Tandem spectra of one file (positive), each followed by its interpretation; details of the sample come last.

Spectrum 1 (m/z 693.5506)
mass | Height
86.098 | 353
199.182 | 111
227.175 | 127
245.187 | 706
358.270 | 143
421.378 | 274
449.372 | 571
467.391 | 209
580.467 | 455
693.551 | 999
Ion formula probably C39H73N4O6+. RT = 9.8 min.
Peak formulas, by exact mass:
  m/z 199.182 C11H23N2O+
  m/z 227.175 C12H23N2O2+
  m/z 245.187 C12H25N2O3+
  m/z 358.270 C18H36N3O4+
  m/z 580.467 C33H62N3O5+ (C6H11NO lost)
  m/z 693.551 C39H73N4O6+ (precursor)

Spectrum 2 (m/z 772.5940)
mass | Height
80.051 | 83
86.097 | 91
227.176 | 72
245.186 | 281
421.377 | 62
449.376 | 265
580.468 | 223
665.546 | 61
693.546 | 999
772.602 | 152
Low-mass fragments fit 86.097 C5H12N+, 80.051 C5H6N+. RT = 9.8 min

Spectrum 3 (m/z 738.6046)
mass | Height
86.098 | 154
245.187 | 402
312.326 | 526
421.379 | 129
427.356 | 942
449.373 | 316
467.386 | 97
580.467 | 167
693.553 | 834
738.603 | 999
Precursor loses C2H7N to 693.553. Low-mass fragments fit 86.098 C5H12N+. RT = 9.8 min

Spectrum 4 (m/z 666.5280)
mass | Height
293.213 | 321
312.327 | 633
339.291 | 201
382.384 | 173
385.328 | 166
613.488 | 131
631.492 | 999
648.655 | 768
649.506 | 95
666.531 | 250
Ion formula probably C39H72NO7+. RT = 9.9 min.
Peak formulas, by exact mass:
  m/z 293.213 C18H29O3+
  m/z 312.327 C20H42NO+
  m/z 339.291 C21H39O3+
  m/z 613.488 C39H65O5+ (2 H2O + NH3 lost)
  m/z 631.492 C39H67O6+ (H2O + NH3 lost)
  m/z 649.506 C39H69O7+ (NH3 lost)
  m/z 666.531 C39H72NO7+ (precursor)

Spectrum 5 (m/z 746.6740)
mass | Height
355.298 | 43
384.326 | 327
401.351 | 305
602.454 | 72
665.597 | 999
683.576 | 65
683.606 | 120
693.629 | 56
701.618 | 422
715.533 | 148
Ion formula probably C46H88N3O4+. This ion alone may not settle the call. RT = 9.9 min.
Peak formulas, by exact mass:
  m/z 665.597 C44H77N2O2+ (C2H11NO2 lost)
  m/z 683.606 C44H79N2O3+ (C2H9NO lost)
  m/z 693.629 C46H81N2O2+ (2 H2O + NH3 lost)
  m/z 701.618 C44H81N2O4+ (C2H7N lost)

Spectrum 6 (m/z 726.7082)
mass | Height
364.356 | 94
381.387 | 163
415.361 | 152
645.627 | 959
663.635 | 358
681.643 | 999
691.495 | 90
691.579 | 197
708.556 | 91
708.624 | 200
Formula candidates: C49H92NO2+ (score 0.26, explains 49%). RT = 9.9 min

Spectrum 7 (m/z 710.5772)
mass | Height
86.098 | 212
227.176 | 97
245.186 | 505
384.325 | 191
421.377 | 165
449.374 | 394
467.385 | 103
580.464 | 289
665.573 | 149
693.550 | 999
Ion formula probably C39H76N5O6+. RT = 9.9 min.
Peak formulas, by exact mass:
  m/z 86.098 C5H12N+
  m/z 227.176 C12H23N2O2+
  m/z 245.186 C12H25N2O3+
  m/z 580.464 C34H62NO6+ (C5H14N4 lost)
  m/z 693.550 C39H73N4O6+ (NH3 lost)

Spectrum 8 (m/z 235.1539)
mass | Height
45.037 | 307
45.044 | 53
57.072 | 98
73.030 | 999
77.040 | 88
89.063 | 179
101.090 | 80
Ion C11H23O5+, likely [M+H]+ of C11H22O5; structure open. Likely class: Carboxylic acids and derivatives. A better scan would help confirm this. RT = 9.9 min.
Peak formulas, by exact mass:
  m/z 73.030 C3H5O2+ (C8H18O3 lost)
  m/z 77.040 C6H5+ (C5H18O5 lost)
Structure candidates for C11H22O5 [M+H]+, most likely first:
  0.33 2-[2-(2-butoxyethoxy)ethoxy]ethyl formate, CCCCOCCOCCOCCOC=O
  0.67 none of these

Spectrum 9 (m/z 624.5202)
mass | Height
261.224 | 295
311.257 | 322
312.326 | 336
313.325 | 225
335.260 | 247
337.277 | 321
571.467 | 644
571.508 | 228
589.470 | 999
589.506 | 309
Ion formula probably C37H70NO6+. RT = 9.9 min

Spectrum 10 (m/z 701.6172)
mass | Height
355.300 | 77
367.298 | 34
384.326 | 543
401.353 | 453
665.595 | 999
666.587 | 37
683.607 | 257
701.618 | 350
Tentatively CCCCCCC(O)CCCCCCCCCCC(=O)NCc1cccc(CNC(=O)CCCCCCCCCCC(O)CCCCCC)c1 or a related isomer (C44H80N2O4, [M+H]+). Likely class: Fatty Acyls. RT = 9.9 min.
Peak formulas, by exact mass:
  m/z 384.326 C26H42NO+
  m/z 401.353 C26H45N2O+
  m/z 665.595 C44H77N2O2+ (2 H2O lost)
  m/z 683.607 C44H79N2O3+ (H2O lost)
  m/z 701.618 C44H81N2O4+ (precursor)
Structure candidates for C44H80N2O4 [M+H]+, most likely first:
  0.55 CCCCCCC(O)CCCCCCCCCCC(=O)NCc1cccc(CNC(=O)CCCCCCCCCCC(O)CCCCCC)c1
  0.05 CCCCCCC(O)CCCCCCCCCCC(=O)NCc1ccc(CNC(=O)CCCCCCCCCCC(O)CCCCCC)cc1
  0.40 none of these

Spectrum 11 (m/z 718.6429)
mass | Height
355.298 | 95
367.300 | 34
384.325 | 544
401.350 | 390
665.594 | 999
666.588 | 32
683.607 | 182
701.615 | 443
Ion C44H84N3O4+, likely [M+NH4]+ of C44H80N2O4; structure open. RT = 9.9 min.
Peak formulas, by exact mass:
  m/z 683.607 C44H79N2O3+ (H2O + NH3 lost)
  m/z 701.615 C44H81N2O4+ (NH3 lost)
Structure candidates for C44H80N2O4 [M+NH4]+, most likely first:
  0.30 CCCCCCC(O)CCCCCCCCCCC(=O)NCc1cccc(CNC(=O)CCCCCCCCCCC(O)CCCCCC)c1
  0.08 CCCCCCC(O)CCCCCCCCCCC(=O)NCc1ccc(CNC(=O)CCCCCCCCCCC(O)CCCCCC)cc1
  0.62 none of these

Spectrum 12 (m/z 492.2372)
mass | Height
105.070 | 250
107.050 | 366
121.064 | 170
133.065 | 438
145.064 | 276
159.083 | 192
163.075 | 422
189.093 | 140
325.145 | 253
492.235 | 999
Ion C29H34NO6+, likely [M+NH4]+ of C29H30O6; structure open. RT = 9.9 min.
Peak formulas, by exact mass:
  m/z 105.070 C8H9+
  m/z 107.050 C7H7O+
  m/z 121.064 C8H9O+
  m/z 133.065 C9H9O+
  m/z 145.064 C10H9O+
  m/z 163.075 C10H11O2+
  m/z 189.093 C12H13O2+
  m/z 325.145 C20H21O4+ (C9H13NO2 lost)
  m/z 492.235 C29H34NO6+ (precursor)
Structure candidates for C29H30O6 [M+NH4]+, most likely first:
  0.09 c1ccc(OCC2CO2)c(Cc2cccc(Cc3ccccc3OCC3CO3)c2OCC2CO2)c1
  0.06 CC(c1ccc(OCC2CO2)cc1)(c1ccc(OCC2CO2)cc1)c1ccc(OCC2CO2)cc1
  0.04 c1cc(OCC2CO2)ccc1Cc1ccc(Cc2ccc(OCC3CO3)cc2)c(OCC2CO2)c1
  0.81 none of these

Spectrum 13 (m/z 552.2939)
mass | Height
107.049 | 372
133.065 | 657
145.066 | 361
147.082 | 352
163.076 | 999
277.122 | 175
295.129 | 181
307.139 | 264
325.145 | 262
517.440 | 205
Ion formula probably C32H42NO7+. RT = 9.9 min.
Peak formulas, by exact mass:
  m/z 107.049 C7H7O+
  m/z 133.065 C9H9O+
  m/z 145.066 C10H9O+
  m/z 147.082 C10H11O+
  m/z 163.076 C10H11O2+
  m/z 277.122 C19H17O2+
  m/z 325.145 C20H21O4+

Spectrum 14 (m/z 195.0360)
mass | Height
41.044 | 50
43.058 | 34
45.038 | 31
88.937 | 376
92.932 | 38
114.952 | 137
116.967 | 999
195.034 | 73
Reads as inorganic or metal-containing ion. RT = 9.9 min

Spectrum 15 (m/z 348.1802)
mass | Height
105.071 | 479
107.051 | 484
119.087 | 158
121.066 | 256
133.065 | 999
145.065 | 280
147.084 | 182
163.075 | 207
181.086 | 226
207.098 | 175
Ion C19H26NO5+, likely [M+NH4]+ of C19H22O5; structure open. RT = 10.0 min.
Peak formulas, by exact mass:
  m/z 105.071 C8H9+
  m/z 107.051 C7H7O+
  m/z 119.087 C9H11+
  m/z 121.066 C8H9O+
  m/z 133.065 C9H9O+
  m/z 145.065 C10H9O+
  m/z 163.075 C10H11O2+ (C9H15NO3 lost)
  m/z 181.086 C10H13O3+ (C9H13NO2 lost)
Structure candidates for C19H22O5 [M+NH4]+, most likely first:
  0.18 OCC(O)COc1ccc(Cc2ccc(OCC3CO3)cc2)cc1
  0.06 OCC(O)COc1ccccc1Cc1ccccc1OCC1CO1
  0.05 OCC(O)COc1ccccc1Cc1ccc(OCC2CO2)cc1
  0.71 none of these

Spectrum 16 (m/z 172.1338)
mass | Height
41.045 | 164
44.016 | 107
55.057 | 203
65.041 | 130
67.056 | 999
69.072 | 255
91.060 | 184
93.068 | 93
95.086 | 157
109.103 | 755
Low-mass fragments fit 109.103 C8H13+, 95.086 C7H11+. RT = 10.0 min

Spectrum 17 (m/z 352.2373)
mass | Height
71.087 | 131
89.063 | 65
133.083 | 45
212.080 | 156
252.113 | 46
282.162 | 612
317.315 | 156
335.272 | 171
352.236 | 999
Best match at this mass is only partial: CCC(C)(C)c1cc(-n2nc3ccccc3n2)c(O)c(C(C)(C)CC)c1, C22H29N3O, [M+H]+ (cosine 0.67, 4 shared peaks). Formula candidates: C22H30N3O+ (score 0.11, explains 45%). Low-mass fragments fit 71.087 C5H11+. RT = 10.0 min

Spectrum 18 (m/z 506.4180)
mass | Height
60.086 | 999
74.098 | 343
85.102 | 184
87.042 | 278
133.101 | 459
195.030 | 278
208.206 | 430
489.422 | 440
Low-mass fragments fit 85.102 C6H13+, 74.098 C4H12N+. RT = 10.0 min

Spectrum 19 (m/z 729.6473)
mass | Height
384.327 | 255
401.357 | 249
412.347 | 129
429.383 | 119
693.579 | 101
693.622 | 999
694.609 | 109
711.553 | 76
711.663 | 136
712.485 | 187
Ion formula probably C46H85N2O4+. A better scan would help confirm this. RT = 10.0 min

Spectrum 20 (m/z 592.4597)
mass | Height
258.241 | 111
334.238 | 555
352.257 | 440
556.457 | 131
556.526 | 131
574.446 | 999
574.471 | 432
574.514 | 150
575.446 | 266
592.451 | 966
Not annotated. RT = 10.0 min

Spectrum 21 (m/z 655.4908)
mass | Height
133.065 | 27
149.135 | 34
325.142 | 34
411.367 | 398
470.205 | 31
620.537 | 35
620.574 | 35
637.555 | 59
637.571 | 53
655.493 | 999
Ion formula probably C39H68NaO6+. RT = 10.0 min.
Peak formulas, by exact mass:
  m/z 133.065 C9H9O+
  m/z 411.367 C29H47O+
  m/z 655.493 C39H68NaO6+ (precursor)

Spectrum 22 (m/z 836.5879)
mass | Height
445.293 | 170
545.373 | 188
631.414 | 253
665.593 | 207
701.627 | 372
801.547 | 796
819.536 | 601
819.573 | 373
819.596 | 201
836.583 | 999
Ion formula probably C47H82NO11+. A better scan would help confirm this. RT = 10.0 min.
Peak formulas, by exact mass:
  m/z 545.373 C29H53O9+
  m/z 665.593 C45H77O3+ (C2H5NO8 lost)
  m/z 801.547 C47H77O10+ (H2O + NH3 lost)
  m/z 836.583 C47H82NO11+ (precursor)

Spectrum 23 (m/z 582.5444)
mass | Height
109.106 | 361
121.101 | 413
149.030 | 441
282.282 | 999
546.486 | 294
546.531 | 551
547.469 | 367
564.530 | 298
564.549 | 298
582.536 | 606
Unknown. RT = 10.0 min

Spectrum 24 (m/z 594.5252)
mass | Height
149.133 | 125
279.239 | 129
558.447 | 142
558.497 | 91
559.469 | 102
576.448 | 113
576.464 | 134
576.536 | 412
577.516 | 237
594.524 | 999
Unknown. RT = 10.0 min

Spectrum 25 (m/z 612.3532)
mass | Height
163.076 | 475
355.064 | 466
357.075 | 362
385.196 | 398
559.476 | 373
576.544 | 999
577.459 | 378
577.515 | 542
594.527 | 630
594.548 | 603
Unknown. RT = 10.0 min

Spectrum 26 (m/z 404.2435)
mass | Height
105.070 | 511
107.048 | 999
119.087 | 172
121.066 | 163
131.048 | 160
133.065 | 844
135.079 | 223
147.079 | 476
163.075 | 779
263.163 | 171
Ion C23H34NO5+, likely [M+H]+ of C23H33NO5; structure open. RT = 10.0 min.
Peak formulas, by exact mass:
  m/z 105.070 C8H9+
  m/z 107.048 C7H7O+
  m/z 119.087 C9H11+
  m/z 121.066 C8H9O+
  m/z 131.048 C9H7O+
  m/z 133.065 C9H9O+
  m/z 163.075 C10H11O2+
  m/z 263.163 C16H23O3+ (C7H11NO2 lost)

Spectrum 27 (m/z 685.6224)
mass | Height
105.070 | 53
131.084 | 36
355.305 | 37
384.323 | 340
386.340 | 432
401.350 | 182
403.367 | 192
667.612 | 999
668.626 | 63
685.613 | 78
Ion C44H81N2O3+, likely [M+H]+ of C44H80N2O3; structure open. Likely class: Fatty Acyls. RT = 10.0 min.
Peak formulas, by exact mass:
  m/z 105.070 C8H9+
  m/z 386.340 C26H44NO+
  m/z 403.367 C26H47N2O+
  m/z 667.612 C44H79N2O2+ (H2O lost)
Structure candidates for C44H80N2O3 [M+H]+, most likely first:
  0.16 CCCCCCCCCCCCCCCCCC(=O)NCc1cccc(CNC(=O)CCCCCCCCCCC(O)CCCCCC)c1
  0.03 CCCCCCCCCCCCCCCCCC(=O)NCc1cccc(CNC(=O)CCCCCCCCCCCCCCCCCO)c1 (in silico)
  0.81 none of these

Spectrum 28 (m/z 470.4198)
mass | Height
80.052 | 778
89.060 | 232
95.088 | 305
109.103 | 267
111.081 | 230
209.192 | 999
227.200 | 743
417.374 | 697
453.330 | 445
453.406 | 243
Ion formula probably C28H56NO4+. RT = 10.0 min.
Peak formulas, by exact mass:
  m/z 109.103 C8H13+
  m/z 111.081 C7H11O+
  m/z 209.192 C14H25O+
  m/z 227.200 C14H27O2+
  m/z 417.374 C28H49O2+ (2 H2O + NH3 lost)

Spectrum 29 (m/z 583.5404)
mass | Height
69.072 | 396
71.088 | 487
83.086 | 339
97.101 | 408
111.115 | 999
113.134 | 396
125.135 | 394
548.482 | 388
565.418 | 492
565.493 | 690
Low-mass fragments fit 113.134 C8H17+, 97.101 C7H13+, 83.086 C6H11+, 69.072 C5H9+. RT = 10.0 min

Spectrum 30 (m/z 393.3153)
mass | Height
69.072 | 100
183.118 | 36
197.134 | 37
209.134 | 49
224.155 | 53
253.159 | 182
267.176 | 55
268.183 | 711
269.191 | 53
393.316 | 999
Tentatively Ergosta-4,6,8(14),22-tetraen-3-one, CC(C)C(C)C=CC(C)C1CCC2=C3C=CC4=CC(=O)CCC4(C)C3CCC21C (C28H40O, [M+H]+). RT = 10.0 min.
Peak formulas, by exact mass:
  m/z 183.118 C14H15+
  m/z 197.134 C15H17+ (C13H24O lost)
  m/z 209.134 C16H17+ (C12H24O lost)
  m/z 253.159 C18H21O+ (C10H20 lost)
  m/z 267.176 C19H23O+ (C9H18 lost)
  m/z 269.191 C19H25O+ (C9H16 lost)
  m/z 393.316 C28H41O+ (precursor)
Structure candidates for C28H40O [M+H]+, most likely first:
  0.66 Ergosta-4,6,8(14),22-tetraen-3-one, CC(C)C(C)C=CC(C)C1CCC2=C3C=CC4=CC(=O)CCC4(C)C3CCC21C
  0.34 none of these

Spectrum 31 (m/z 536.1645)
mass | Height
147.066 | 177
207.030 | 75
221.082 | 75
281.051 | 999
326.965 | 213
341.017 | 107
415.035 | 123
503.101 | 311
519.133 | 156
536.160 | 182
Reads as siloxane background ion. RT = 10.0 min

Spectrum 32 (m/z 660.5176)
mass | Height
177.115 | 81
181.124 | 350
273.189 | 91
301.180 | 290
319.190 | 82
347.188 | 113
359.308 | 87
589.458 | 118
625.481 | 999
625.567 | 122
Ion formula probably C40H70NO6+. A better scan would help confirm this. RT = 10.0 min.
Peak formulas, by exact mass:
  m/z 181.124 C11H17O2+
  m/z 301.180 C19H25O3+
  m/z 319.190 C19H27O4+
  m/z 347.188 C20H27O5+
  m/z 589.458 C40H61O3+ (H9NO3 lost)
  m/z 625.481 C40H65O5+ (H2O + NH3 lost)

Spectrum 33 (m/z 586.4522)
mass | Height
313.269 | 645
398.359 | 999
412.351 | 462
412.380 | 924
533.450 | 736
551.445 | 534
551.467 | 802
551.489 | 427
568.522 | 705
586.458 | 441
Ion formula probably C29H64NO10+. The call may need more than this one scan. RT = 10.1 min

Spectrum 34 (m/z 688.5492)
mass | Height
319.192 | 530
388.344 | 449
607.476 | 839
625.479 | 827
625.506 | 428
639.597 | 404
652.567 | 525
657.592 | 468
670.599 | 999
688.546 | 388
Unassigned. RT = 10.1 min

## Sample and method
Source given for the study: unidentified soil organisms
Mass spectrometer: TripleTOF 5600
Sample: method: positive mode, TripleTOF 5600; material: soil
Dataset: Nitrogen deposition soil samples
MassIVE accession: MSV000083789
